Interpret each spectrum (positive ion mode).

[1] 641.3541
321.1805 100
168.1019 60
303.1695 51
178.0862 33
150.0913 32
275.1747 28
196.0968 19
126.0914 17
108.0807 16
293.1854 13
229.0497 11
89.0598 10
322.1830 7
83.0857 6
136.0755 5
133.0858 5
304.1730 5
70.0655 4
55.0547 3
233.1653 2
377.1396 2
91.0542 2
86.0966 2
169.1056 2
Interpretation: Best ion formula, uncertain: C34H49N4O8+. Another ion of the same compound would help confirm this. Estimated probability 0.78. Observed at 3.7 min.
Fragment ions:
  321.1805: C17H25N2O4+
  303.1695: C17H23N2O3+
  293.1854: C16H25N2O3+
  275.1747: C16H23N2O2+
  196.0968: C10H14NO3+
  178.0862: C10H12NO2+
  168.1019: C9H14NO2+
  150.0913: C9H12NO+
  136.0755: C8H10NO+
  126.0914: C7H12NO+
  108.0807: C7H10N+
  83.0857: C6H11+

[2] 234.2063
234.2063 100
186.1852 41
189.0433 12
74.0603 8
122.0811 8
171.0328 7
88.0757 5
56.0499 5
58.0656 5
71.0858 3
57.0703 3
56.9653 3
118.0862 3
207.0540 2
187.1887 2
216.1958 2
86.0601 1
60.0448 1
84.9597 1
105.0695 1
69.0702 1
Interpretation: Best ion formula, uncertain: C12H28NO3+. Estimated probability 0.68. Observed at 3.7 min.
Chance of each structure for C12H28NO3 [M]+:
  0.14 CCCCCCCC[N+](O)(CCO)CCO (in silico)
  0.86 something else
Fragment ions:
  234.2063: C12H28NO3+ precursor
  216.1958: C12H26NO2+ (H2O lost)
  186.1852: C11H24NO+ (CH4O2 lost)
  122.0811: C4H12NO3+ (C8H16 lost)
  118.0862: C5H12NO2+ (C7H16O lost)
  88.0757: C4H10NO+ (C8H18O2 lost)
  74.0603: C3H8NO+ (C9H20O2 lost)
  71.0858: C5H11+ (C7H17NO3 lost)
  58.0656: C3H8N+ (C9H20O3 lost)
  57.0703: C4H9+ (C8H19NO3 lost)
  56.0499: C3H6N+ (C9H22O3 lost)

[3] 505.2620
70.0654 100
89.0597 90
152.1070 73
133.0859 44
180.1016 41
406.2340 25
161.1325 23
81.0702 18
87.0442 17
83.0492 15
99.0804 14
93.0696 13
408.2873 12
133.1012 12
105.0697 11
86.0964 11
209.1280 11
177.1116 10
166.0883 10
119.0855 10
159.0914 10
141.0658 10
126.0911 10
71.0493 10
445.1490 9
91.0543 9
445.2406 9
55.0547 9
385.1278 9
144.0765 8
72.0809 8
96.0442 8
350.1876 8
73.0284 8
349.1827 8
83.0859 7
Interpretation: By mass alone: 161.1325 C12H17+, 159.0914 C10H11N2+, 144.0765 C5H10N3O2+, 141.0658 C6H9N2O2+, 119.0855 C9H11+, 105.0697 C8H9+, 93.0696 C7H9+, 91.0543 C7H7+, 89.0597 C4H9O2+, 87.0442 C4H7O2+, 86.0964 C5H12N+, 83.0859 C6H11+, 81.0702 C6H9+, 73.0284 C3H5O2+, 72.0809 C4H10N+, 71.0493 C4H7O+, 70.0654 C4H8N+, 55.0547 C4H7+. No formula scored well. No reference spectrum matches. Observed at 3.7 min.

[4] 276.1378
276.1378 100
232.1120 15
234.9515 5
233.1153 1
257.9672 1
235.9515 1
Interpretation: Best ion formula, uncertain: C19H18NO+. Estimated probability 0.56. Observed at 3.7 min.
Fragment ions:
  276.1378: C19H18NO+ precursor
  232.1120: C17H14N+ (C2H4O lost)

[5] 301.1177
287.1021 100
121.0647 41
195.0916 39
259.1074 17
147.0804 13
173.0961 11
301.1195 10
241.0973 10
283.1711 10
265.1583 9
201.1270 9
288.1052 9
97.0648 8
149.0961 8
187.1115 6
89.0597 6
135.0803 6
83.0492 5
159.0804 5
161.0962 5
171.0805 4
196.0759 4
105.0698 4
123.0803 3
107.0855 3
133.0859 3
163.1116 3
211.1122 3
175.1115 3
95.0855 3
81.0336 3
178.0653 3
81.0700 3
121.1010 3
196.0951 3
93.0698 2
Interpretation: C16H17N2O4+; most likely C16H16N2O4 as [M+H]+. No structure assigned. Estimated probability 0.80. Observed at 3.7 min.
Fragment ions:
  301.1195: C16H17N2O4+ precursor
  287.1021: C15H15N2O4+ (CH2 lost)
  259.1074: C14H15N2O3+ (C2H2O lost)
  241.0973: C14H13N2O2+ (C2H4O2 lost)
  201.1270: C14H17O+ (C2N2O3 lost)
  195.0916: C13H11N2+ (C3H6O4 lost)
  187.1115: C13H15O+ (C3H2N2O3 lost)
  173.0961: C12H13O+ (C4H4N2O3 lost)
  161.0962: C11H13O+ (C5H4N2O3 lost)
  159.0804: C11H11O+ (C5H6N2O3 lost)
  149.0961: C10H13O+ (C6H4N2O3 lost)
  147.0804: C10H11O+ (C6H6N2O3 lost)
  135.0803: C9H11O+ (C7H6N2O3 lost)
  121.0647: C8H9O+ (C8H8N2O3 lost)
  97.0648: C6H9O+
  83.0492: C5H7O+

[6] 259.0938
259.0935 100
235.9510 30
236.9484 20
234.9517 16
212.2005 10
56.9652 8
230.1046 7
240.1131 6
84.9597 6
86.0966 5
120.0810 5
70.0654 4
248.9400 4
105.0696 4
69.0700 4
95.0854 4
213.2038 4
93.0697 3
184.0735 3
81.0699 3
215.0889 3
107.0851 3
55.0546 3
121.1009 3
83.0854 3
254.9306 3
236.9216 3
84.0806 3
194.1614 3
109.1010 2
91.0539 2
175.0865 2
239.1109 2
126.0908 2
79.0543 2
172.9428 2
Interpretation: By mass alone: 121.1009 C9H13+, 120.0810 C8H10N+, 109.1010 C8H13+, 107.0851 C8H11+, 105.0696 C8H9+, 95.0854 C7H11+, 93.0697 C7H9+, 91.0539 C7H7+, 86.0966 C5H12N+, 84.0806 C5H10N+, 83.0854 C6H11+, 81.0699 C6H9+, 79.0543 C6H7+, 70.0654 C4H8N+, 69.0700 C5H9+, 55.0546 C4H7+. No formula scored well. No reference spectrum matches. Observed at 3.8 min.

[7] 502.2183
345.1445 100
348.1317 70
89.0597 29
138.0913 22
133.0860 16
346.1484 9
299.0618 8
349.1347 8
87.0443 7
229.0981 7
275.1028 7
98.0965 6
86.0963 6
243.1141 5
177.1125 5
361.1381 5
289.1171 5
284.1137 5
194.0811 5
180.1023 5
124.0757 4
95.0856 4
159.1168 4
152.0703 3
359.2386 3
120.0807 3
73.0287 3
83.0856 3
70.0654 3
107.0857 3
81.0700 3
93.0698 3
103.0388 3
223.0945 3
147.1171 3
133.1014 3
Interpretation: By mass alone: 98.0965 C6H12N+, 89.0597 C4H9O2+, 87.0443 C4H7O2+, 86.0963 C5H12N+. Formula candidates: C23H37NO9P+ 0.11. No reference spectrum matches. Observed at 3.8 min.

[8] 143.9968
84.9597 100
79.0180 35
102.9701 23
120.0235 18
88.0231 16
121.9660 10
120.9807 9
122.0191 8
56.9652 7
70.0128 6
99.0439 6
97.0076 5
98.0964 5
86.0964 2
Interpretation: Likely inorganic or metal-containing ion. This scan alone may not settle the call. Estimated probability 0.78. Observed at 3.8 min.

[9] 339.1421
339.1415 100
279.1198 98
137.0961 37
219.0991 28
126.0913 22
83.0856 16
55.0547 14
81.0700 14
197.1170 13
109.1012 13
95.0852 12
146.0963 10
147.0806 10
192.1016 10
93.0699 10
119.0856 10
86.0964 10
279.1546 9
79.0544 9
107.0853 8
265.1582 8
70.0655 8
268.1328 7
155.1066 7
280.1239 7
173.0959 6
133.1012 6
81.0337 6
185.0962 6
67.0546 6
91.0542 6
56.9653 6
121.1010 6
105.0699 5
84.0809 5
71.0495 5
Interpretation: C15H24NaO7+; most likely C15H24O7 as [M+Na]+. No structure assigned. This scan alone may not settle the call. Estimated probability 0.86. Observed at 3.8 min.
Fragment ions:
  339.1415: C15H24NaO7+ precursor
  279.1198: C13H20NaO5+ (C2H4O2 lost)
  219.0991: C11H16NaO3+ (C4H8O4 lost)
  197.1170: C11H17O3+ (C4H7NaO4 lost)
  185.0962: C13H13O+ (C2H11NaO6 lost)
  173.0959: C12H13O+ (C3H11NaO6 lost)
  155.1066: C9H15O2+ (C6H9NaO5 lost)
  147.0806: C10H11O+ (C5H13NaO6 lost)
  137.0961: C9H13O+
  121.1010: C9H13+
  119.0856: C9H11+
  109.1012: C8H13+
  107.0853: C8H11+
  105.0699: C8H9+
  95.0852: C7H11+
  93.0699: C7H9+
  91.0542: C7H7+
  83.0856: C6H11+
  81.0700: C6H9+
  81.0337: C5H5O+
  79.0544: C6H7+
  71.0495: C4H7O+
  67.0546: C5H7+
  55.0547: C4H7+

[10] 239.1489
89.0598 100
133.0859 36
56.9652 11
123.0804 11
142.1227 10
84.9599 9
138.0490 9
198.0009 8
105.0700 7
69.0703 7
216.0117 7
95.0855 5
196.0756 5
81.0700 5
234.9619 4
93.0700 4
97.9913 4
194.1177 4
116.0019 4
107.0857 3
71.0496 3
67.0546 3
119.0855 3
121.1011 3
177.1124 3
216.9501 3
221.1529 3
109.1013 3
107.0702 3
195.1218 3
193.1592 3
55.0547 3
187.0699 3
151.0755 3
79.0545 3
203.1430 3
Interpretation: [M+H]+ of C10H22O6; a weak lead is pentaethylene glycol, OCCOCCOCCOCCOCCO or something close to it. This scan alone may not settle the call. Estimated probability 0.54. Observed at 3.9 min.
Chance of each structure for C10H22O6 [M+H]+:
  0.39 pentaethylene glycol, OCCOCCOCCOCCOCCO
  0.61 something else
Fragment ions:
  123.0804: C8H11O+ (C2H12O5 lost)
  105.0700: C8H9+ (C2H14O6 lost)
  95.0855: C7H11+ (C3H12O6 lost)
  93.0700: C7H9+ (C3H14O6 lost)
  89.0598: C4H9O2+ (C6H14O4 lost)
  81.0700: C6H9+ (C4H14O6 lost)
  69.0703: C5H9+ (C5H14O6 lost)

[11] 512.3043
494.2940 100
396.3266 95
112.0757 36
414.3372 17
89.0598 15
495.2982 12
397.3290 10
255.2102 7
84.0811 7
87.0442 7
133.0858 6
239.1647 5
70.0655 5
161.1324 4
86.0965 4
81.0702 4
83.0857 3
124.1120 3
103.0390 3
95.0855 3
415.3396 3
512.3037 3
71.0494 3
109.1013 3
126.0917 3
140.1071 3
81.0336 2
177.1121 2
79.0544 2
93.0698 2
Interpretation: C27H46NO6S+; most likely C27H45NO6S as [M+H]+. No structure assigned. Estimated probability 0.79. Observed at 3.9 min.
Chance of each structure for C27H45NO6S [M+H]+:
  0.15 CC1CNC2C(C)C3C(CC4C5CCC6CC(OS(=O)(=O)O)CCC6(C)C5CCC43C)OC2(O)C1 (in silico)
  0.85 something else
Fragment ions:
  512.3037: C27H46NO6S+ precursor
  494.2940: C27H44NO5S+ (H2O lost)
  414.3372: C27H44NO2+ (H2O4S lost)
  255.2102: C19H27+
  239.1647: C14H23O3+
  112.0757: C6H10NO+
  87.0442: C4H7O2+
  84.0811: C5H10N+
  70.0655: C4H8N+

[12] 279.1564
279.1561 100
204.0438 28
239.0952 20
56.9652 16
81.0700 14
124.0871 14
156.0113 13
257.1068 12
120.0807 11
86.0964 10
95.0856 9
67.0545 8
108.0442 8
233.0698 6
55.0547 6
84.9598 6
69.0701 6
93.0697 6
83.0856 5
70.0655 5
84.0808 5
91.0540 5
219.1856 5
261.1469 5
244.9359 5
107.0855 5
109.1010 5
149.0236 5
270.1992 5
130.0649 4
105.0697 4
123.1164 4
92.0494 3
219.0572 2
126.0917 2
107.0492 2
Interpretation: Losses from the precursor: H2O to 261.1469. By mass alone: 130.0649 C9H8N+, 126.0917 C7H12NO+, 123.1164 C9H15+, 120.0807 C8H10N+, 109.1010 C8H13+, 107.0855 C8H11+, 95.0856 C7H11+, 93.0697 C7H9+, 92.0494 C6H6N+, 86.0964 C5H12N+, 84.0808 C5H10N+, 83.0856 C6H11+, 81.0700 C6H9+, 70.0655 C4H8N+, 69.0701 C5H9+, 67.0545 C5H7+, 55.0547 C4H7+. No formula scored well. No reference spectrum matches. Observed at 3.9 min.

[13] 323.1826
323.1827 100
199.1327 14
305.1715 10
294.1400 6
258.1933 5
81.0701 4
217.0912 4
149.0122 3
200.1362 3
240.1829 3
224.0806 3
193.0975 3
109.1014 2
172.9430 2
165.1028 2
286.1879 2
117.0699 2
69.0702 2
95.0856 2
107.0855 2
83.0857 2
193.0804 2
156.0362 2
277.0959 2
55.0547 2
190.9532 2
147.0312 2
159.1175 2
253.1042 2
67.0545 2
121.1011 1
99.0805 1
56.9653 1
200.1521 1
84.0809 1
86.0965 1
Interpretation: Losses from the precursor: H2O to 305.1715. By mass alone: 159.1175 C12H15+, 121.1011 C9H13+, 117.0699 C9H9+, 109.1014 C8H13+, 107.0855 C8H11+, 95.0856 C7H11+, 86.0965 C5H12N+, 84.0809 C5H10N+, 83.0857 C6H11+, 81.0701 C6H9+, 69.0702 C5H9+, 67.0545 C5H7+, 55.0547 C4H7+. No formula scored well. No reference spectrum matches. Observed at 3.9 min.

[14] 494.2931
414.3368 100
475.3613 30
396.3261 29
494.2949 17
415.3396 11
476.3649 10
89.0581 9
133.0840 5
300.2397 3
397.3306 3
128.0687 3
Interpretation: Best ion formula, uncertain: C27H44NO5S+. This scan alone may not settle the call. Estimated probability 0.75. Observed at 4.0 min.
Fragment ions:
  494.2949: C27H44NO5S+ precursor
  414.3368: C27H44NO2+ (SO3 lost)
  396.3261: C27H42NO+ (H2O4S lost)

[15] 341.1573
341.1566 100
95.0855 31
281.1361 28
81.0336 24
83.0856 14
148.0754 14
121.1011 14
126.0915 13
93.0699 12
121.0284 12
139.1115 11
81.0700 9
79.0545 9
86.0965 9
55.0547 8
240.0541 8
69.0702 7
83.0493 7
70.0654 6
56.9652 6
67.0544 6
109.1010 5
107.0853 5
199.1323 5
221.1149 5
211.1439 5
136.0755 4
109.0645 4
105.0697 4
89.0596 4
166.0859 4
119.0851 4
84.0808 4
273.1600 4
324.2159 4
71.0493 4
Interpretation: Losses from the precursor: C2H4O2 to 281.1361. By mass alone: 126.0915 C7H12NO+, 121.1011 C9H13+, 119.0851 C9H11+, 109.1010 C8H13+, 107.0853 C8H11+, 105.0697 C8H9+, 95.0855 C7H11+, 93.0699 C7H9+, 89.0596 C4H9O2+, 86.0965 C5H12N+, 84.0808 C5H10N+, 83.0856 C6H11+, 83.0493 C5H7O+, 81.0700 C6H9+, 81.0336 C5H5O+, 79.0545 C6H7+, 71.0493 C4H7O+, 70.0654 C4H8N+, 69.0702 C5H9+, 67.0544 C5H7+, 55.0547 C4H7+. No formula scored well. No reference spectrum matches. Observed at 4.0 min.

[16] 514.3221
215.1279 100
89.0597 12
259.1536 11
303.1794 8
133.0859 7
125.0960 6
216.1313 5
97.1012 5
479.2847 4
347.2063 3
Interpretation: C23H48NO11+; most likely C23H44O11 as [M+NH4]+. No structure assigned. Estimated probability 0.88. Observed at 4.0 min.
Chance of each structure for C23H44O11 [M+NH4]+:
  0.15 O=C(O)CCCCCCCC(=O)OCCOCCOCCOCCOCCOCCOCCO (in silico)
  0.07 O=C(CCCCCCCC(=O)OCCOCCOCCOCCO)OCCOCCOCCO (in silico)
  0.78 something else
Fragment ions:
  259.1536: C13H23O5+
  215.1279: C11H19O4+
  125.0960: C8H13O+
  97.1012: C7H13+
  89.0597: C4H9O2+

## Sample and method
Sample origin: Homo sapiens
MS platform: Q Exactive
Study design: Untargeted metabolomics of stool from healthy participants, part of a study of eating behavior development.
Method: C18 RP-UHPLC, Q Exactive, positive mode
Extract: ethanol-water (9:1)
Material: stool
Clinical group: healthy
Title: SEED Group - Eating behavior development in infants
